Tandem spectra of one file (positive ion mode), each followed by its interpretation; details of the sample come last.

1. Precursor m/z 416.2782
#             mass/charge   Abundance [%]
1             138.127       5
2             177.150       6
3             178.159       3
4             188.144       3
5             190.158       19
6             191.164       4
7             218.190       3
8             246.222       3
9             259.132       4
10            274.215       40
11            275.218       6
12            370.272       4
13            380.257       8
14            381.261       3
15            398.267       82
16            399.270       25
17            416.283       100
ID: Neutral losses: H2O to 398.267. Low-mass fragments fit 138.127 C9H16N+. No confident formula. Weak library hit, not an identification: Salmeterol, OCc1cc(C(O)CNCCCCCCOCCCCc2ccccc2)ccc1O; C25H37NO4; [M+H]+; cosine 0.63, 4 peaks. RT = 280 s

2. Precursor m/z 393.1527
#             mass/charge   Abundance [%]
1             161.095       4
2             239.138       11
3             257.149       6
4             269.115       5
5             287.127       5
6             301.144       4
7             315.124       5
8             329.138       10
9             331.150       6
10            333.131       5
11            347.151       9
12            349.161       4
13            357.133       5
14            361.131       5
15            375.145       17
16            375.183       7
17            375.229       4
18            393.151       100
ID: Tentative composition C20H25O8+. A better scan would help confirm this. RT = 282 s

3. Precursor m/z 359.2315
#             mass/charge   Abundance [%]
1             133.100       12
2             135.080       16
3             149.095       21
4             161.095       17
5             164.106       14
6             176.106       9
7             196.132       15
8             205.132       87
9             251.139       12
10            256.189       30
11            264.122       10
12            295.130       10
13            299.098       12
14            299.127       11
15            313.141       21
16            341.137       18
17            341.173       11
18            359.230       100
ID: Ion C21H31N2O3+, likely [M+H]+ of C21H30N2O3; structure open. A better scan would help confirm this. RT = 283 s.
Peak formulas, by exact mass: 359.230: precursor | 256.189: C14H26NO3+ | 205.132: C12H17N2O+ | 196.132: C11H18NO2+ | 176.106: C11H14NO+ | 164.106: C10H14NO+ | 161.095: C11H13O+ | 149.095: C10H13O+ | 135.080: C9H11O+ | 133.100: C10H13+

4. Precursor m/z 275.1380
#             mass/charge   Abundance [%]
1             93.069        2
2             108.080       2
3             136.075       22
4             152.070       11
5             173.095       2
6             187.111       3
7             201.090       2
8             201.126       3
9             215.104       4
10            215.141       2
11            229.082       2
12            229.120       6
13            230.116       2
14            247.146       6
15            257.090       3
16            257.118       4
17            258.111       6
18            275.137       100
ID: Tentative composition C15H19N2O3+. RT = 285 s.
Peak formulas, by exact mass: 275.137: precursor | 258.111: C15H16NO3+ (NH3 lost) | 230.116: C14H16NO2+ (CH3NO lost) | 215.104: C14H15O2+ (CH4N2O lost) | 201.126: C14H17O+ (CH2N2O2 lost) | 201.090: C13H13O2+ (C2H6N2O lost) | 187.111: C13H15O+ (C2H4N2O2 lost) | 173.095: C12H13O+ | 152.070: C8H10NO2+ | 136.075: C8H10NO+ | 108.080: C7H10N+ | 93.069: C7H9+

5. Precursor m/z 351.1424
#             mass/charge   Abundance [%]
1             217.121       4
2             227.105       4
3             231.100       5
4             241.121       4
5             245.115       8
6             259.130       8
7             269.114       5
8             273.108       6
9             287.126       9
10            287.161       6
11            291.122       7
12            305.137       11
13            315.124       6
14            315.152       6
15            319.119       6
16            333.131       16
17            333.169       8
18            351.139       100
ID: Neutral losses: H2O to 333.131, CH2O2 to 305.137, C2H4O2 to 291.122, CH2O2 + H2O to 287.126. Formula candidates: C18H23O7+ 0.90. If right, neutral C18H22O7, [M+H]+. Under C18H23O7+: assigned ions: 333.131 C18H21O6+, 305.137 C17H21O5+, 291.122 C16H19O5+, 287.126 C17H19O4+, 259.130 C16H19O3+, 241.121 C16H17O2+, 231.100 C14H15O3+, 227.105 C15H15O2+, 217.121 C14H17O2+. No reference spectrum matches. RT = 286 s

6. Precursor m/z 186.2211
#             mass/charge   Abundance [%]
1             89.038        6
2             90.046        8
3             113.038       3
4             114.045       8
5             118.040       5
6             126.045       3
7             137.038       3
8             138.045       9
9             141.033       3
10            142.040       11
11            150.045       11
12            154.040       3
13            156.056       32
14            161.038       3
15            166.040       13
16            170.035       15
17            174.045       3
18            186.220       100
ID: Ion formula C12H28N+; adduct and structure open. A better scan would help confirm this. RT = 291 s

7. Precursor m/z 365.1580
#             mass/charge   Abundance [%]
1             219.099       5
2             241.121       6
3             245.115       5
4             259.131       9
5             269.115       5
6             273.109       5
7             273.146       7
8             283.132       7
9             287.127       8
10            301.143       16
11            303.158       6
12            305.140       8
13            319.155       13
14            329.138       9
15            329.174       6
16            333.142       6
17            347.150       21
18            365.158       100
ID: Ion C19H25O7+, likely [M+H]+ of C19H24O7; structure open. RT = 295 s

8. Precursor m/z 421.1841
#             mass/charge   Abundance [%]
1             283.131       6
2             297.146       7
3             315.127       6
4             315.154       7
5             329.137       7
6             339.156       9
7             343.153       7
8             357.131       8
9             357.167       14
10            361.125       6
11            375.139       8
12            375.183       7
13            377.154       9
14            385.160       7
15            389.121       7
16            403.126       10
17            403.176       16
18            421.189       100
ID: Neutral losses: CH2O2 + H2O to 357.167. No confident formula. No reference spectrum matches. RT = 295 s

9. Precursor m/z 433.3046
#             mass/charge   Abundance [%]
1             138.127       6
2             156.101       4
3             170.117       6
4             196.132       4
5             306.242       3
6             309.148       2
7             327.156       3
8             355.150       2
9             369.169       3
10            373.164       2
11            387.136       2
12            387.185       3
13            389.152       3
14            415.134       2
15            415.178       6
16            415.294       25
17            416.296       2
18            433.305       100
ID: Tentative composition C25H41N2O4+. A better scan would help confirm this. RT = 297 s.
Peak formulas, by exact mass: 433.305: precursor | 415.294: C25H39N2O3+ (H2O lost) | 196.132: C11H18NO2+ | 170.117: C9H16NO2+ | 156.101: C8H14NO2+ | 138.127: C9H16N+

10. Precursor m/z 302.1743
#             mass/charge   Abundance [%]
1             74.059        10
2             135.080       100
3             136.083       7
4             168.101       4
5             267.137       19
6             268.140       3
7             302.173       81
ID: Tentatively 4-[2-[4-(3-amino-2-hydroxypropoxy)phenyl]propan-2-yl]phenol, CC(C)(c1ccc(O)cc1)c1ccc(OCC(O)CN)cc1 (C18H23NO3, [M+H]+). RT = 298 s.
Ranked candidates: 4-[2-[4-(3-amino-2-hydroxypropoxy)phenyl]propan-2-yl]phenol, CC(C)(c1ccc(O)cc1)c1ccc(OCC(O)CN)cc1 as [M+H]+ 60% | 4-[2-[4-(oxiran-2-ylmethoxy)phenyl]propan-2-yl]phenol, CC(C)(c1ccc(O)cc1)c1ccc(OCC2CO2)cc1 as [M+NH4]+ 3% | not listed 37%
Peak formulas, by exact mass: 302.173: precursor | 267.137: C18H19O2+ (H2O + NH3 lost) | 135.080: C9H11O+ | 74.059: C3H8NO+

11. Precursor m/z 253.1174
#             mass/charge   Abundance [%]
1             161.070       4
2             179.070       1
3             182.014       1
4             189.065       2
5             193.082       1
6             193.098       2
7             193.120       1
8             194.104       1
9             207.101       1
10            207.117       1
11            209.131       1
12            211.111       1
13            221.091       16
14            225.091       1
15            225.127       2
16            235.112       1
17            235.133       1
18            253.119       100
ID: Neutral losses: CH4O to 221.091. Formula candidates: C12H17N2O4+ 0.39. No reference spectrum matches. RT = 300 s

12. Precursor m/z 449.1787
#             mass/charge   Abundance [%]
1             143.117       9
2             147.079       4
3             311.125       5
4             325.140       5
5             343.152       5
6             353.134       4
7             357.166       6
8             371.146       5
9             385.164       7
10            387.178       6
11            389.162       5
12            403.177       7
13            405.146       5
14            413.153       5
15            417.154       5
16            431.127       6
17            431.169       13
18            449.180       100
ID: Tentative composition C23H29O9+. RT = 302 s

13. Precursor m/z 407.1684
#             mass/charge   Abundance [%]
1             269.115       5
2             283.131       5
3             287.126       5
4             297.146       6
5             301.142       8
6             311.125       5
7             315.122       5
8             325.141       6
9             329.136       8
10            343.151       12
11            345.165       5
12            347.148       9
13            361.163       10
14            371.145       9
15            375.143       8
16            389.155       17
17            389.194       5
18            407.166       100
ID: Ion C21H27O8+, likely [M+H]+ of C21H26O8; structure open. RT = 303 s.
Peak formulas, by exact mass: 407.166: precursor | 361.163: C20H25O6+ (CH2O2 lost) | 343.151: C20H23O5+ (CH2O2 + H2O lost) | 329.136: C19H21O5+ (C2H6O3 lost) | 325.141: C20H21O4+ (CH6O4 lost) | 315.122: C18H19O5+ (C3H8O3 lost) | 301.142: C18H21O4+ | 297.146: C19H21O3+ | 287.126: C17H19O4+ | 283.131: C18H19O3+ | 269.115: C17H17O3+

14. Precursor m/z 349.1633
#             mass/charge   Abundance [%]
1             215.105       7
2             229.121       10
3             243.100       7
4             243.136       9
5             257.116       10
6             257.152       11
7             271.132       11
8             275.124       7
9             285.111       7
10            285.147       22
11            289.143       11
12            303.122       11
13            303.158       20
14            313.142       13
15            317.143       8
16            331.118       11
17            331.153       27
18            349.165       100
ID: Neutral losses: 2 H2O to 313.142, C2H6O to 303.122, CH2O2 + H2O to 285.147. No confident formula. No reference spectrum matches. RT = 304 s

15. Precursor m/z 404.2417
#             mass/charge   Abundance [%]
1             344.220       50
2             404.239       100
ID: Ion formula C23H34NO5+; adduct and structure open. A better scan would help confirm this. RT = 309 s.
Peak formulas, by exact mass: 404.239: precursor | 344.220: C21H30NO3+ (C2H4O2 lost)

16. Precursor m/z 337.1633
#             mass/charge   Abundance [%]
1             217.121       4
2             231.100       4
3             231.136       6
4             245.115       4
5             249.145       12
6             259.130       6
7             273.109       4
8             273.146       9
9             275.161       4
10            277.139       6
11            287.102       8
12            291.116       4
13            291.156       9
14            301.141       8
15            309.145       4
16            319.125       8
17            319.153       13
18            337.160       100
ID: Neutral losses: 2 H2O to 301.141, CH2O2 to 291.156, CH2O2 + H2O to 273.146. No confident formula. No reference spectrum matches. RT = 310 s

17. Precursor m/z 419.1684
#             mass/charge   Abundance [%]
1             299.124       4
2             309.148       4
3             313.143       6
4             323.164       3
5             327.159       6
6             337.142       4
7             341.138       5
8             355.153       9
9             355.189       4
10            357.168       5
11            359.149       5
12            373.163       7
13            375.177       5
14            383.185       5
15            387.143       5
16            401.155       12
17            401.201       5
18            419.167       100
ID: Ion formula C22H27O8+; adduct and structure open. A better scan would help confirm this. RT = 312 s

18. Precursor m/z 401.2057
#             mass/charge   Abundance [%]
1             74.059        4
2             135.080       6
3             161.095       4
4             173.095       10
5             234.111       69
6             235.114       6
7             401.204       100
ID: Ion C22H29N2O5+, likely [M+H]+ of C22H28N2O5; structure open. RT = 313 s.
Ranked candidates for C22H28N2O5 [M+H]+: CC(Cc1ccc(OCC2CNC(=O)O2)cc1)NCC(O)COc1ccccc1 (in silico) 20% | not listed 80%
Peak formulas, by exact mass: 401.204: precursor | 234.111: C13H16NO3+ | 173.095: C12H13O+ | 161.095: C11H13O+ | 135.080: C9H11O+ | 74.059: C3H8NO+

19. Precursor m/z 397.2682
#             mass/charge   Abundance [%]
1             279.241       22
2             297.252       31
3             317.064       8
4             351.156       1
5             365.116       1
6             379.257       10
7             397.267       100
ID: Tentative composition C21H37N2O5+. RT = 314 s.
Peak formulas, by exact mass: 397.267: precursor | 379.257: C21H35N2O4+ (H2O lost) | 297.252: C17H33N2O2+ | 279.241: C17H31N2O+

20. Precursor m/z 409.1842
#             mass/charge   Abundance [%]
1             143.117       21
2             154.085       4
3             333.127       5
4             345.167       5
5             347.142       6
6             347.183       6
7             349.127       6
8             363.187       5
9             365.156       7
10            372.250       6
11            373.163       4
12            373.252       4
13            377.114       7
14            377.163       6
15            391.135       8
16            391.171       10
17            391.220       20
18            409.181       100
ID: Tentative composition C21H29O8+. RT = 315 s

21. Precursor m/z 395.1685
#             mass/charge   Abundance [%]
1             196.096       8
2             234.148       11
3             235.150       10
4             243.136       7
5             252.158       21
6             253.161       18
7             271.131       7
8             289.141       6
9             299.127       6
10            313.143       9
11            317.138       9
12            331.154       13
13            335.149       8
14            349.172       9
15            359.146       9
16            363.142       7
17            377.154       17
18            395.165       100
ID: Neutral losses: CH4O to 363.142, 2 H2O to 359.146. No confident formula. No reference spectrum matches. RT = 316 s

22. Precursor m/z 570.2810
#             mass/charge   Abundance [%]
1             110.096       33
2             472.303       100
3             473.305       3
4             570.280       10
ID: Neutral losses: H3PO4 to 472.303. Low-mass fragments fit 110.096 C7H12N+. Formula candidates: C30H45KNO7+ 0.13. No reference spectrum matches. RT = 319 s

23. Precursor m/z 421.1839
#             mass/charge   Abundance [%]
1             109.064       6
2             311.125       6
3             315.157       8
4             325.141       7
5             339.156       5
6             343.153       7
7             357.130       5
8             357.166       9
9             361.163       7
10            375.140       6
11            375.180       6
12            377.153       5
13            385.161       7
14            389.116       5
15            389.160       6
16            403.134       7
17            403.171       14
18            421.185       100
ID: Ion C22H29O8+, likely [M+H]+ of C22H28O8; structure open. RT = 323 s.
Peak formulas, by exact mass: 421.185: precursor | 403.171: C22H27O7+ (H2O lost) | 357.130: C20H21O6+ (C2H8O2 lost) | 343.153: C20H23O5+ (C2H6O3 lost) | 339.156: C21H23O4+ (CH6O4 lost) | 325.141: C20H21O4+ (C2H8O4 lost) | 315.157: C19H23O4+ | 311.125: C19H19O4+ | 109.064: C7H9O+

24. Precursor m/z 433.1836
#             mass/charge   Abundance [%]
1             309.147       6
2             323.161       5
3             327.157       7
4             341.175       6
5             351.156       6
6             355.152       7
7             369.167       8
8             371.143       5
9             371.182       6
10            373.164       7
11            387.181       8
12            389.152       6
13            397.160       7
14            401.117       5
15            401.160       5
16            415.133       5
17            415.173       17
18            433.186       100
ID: Neutral losses: H2O to 415.173, 2 H2O to 397.160, CH2O2 + H2O to 369.167. No confident formula. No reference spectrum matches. RT = 323 s

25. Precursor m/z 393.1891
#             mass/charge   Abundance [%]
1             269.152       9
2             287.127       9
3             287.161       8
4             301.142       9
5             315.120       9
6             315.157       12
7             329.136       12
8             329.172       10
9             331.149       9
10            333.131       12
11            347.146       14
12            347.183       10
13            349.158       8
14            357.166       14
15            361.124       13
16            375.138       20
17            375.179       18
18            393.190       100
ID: Ion C21H29O7+, likely [M+H]+ of C21H28O7; structure open. RT = 324 s.
Peak formulas, by exact mass: 393.190: precursor | 347.183: C20H27O5+ (CH2O2 lost) | 347.146: C19H23O6+ (C2H6O lost) | 333.131: C18H21O6+ (C3H8O lost) | 329.172: C20H25O4+ (CH2O2 + H2O lost) | 329.136: C19H21O5+ (C2H8O2 lost) | 315.157: C19H23O4+ (C2H6O3 lost) | 315.120: C18H19O5+ (C3H10O2 lost) | 301.142: C18H21O4+ (C3H8O3 lost) | 287.127: C17H19O4+ | 269.152: C18H21O2+

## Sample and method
Source given for the study: environmental samples
Mass spectrometer: LTQ Orbitrap Elite
Sample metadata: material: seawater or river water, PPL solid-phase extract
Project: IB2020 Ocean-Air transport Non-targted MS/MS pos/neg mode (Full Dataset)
